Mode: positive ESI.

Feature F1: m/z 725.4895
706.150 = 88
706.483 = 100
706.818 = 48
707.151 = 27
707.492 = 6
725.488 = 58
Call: Ion formula probably C39H73NaO8P+. What was isolated is the M+2 isotope of that ion. Eluted at 12.5 min.

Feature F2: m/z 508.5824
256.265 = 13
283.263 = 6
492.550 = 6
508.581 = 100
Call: Ion formula probably C35H74N+. Eluted at 12.9 min.

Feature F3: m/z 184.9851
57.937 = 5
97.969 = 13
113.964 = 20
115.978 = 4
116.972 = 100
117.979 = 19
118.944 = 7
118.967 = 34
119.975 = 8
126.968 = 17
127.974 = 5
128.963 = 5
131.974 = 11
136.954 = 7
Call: Likely inorganic or metal-containing ion. Estimated probability 0.80. Eluted at 13.2 min.

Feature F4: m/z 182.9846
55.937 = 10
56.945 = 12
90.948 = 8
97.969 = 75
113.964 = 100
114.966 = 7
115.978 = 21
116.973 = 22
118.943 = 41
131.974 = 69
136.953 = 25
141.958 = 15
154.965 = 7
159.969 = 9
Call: Likely inorganic or metal-containing ion. Estimated probability 0.80. Eluted at 13.4 min.

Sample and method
Source given for the study: food metagenome
MS platform: maXis
Study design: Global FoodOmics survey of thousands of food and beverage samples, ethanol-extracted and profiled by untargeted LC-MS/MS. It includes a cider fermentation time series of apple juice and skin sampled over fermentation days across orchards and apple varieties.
Extract: ethanol-water
Method: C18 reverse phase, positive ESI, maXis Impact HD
Material: food
Title: GFOP - Food - Plate1-26;28
Repository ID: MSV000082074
